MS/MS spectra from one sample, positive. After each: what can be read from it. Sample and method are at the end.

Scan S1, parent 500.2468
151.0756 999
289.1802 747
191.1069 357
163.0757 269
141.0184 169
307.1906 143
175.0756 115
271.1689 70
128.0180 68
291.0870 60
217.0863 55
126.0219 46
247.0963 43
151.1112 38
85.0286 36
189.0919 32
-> Tentative composition C24H38NO10+. This scan alone may not settle the call. (p = 0.70). Elutes at 8.0 min.
Annotated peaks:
- m/z 141.0184 C6H5O4+
- m/z 151.0756 C9H11O2+
- m/z 163.0757 C10H11O2+
- m/z 175.0756 C11H11O2+
- m/z 191.1069 C12H15O2+
- m/z 217.0863 C13H13O3+
- m/z 247.0963 C14H15O4+
- m/z 271.1689 C18H23O2+
- m/z 289.1802 C18H25O3+
- m/z 307.1906 C18H27O4+

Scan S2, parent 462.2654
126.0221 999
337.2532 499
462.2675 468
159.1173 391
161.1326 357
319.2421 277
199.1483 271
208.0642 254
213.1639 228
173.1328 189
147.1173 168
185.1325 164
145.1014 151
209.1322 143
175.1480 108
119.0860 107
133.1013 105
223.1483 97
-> Tentative composition C26H40NO4S+. (p = 0.64). Elutes at 8.3 min.
Annotated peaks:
- m/z 119.0860 C9H11+
- m/z 126.0221 C2H8NO3S+
- m/z 133.1013 C10H13+
- m/z 145.1014 C11H13+
- m/z 147.1173 C11H15+
- m/z 159.1173 C12H15+
- m/z 161.1326 C12H17+
- m/z 173.1328 C13H17+
- m/z 175.1480 C13H19+
- m/z 185.1325 C14H17+
- m/z 199.1483 C15H19+
- m/z 208.0642 C7H14NO4S+
- m/z 209.1322 C16H17+
- m/z 213.1639 C16H21+
- m/z 223.1483 C17H19+
- m/z 319.2421 C24H31+
- m/z 337.2532 C24H33O+
- m/z 462.2675 C26H40NO4S+ (precursor)

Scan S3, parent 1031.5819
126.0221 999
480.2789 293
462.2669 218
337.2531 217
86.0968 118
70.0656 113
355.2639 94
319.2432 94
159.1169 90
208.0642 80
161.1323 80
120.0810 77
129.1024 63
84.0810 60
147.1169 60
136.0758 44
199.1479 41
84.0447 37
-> Not annotated. Elutes at 8.0 min.

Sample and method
Organism or sample type: Mus musculus
Instrument: Q Exactive
Study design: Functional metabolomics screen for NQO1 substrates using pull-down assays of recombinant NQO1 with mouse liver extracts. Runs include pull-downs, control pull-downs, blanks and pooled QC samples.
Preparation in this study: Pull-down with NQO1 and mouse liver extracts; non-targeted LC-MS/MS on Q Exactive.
Material: liver extract
Project: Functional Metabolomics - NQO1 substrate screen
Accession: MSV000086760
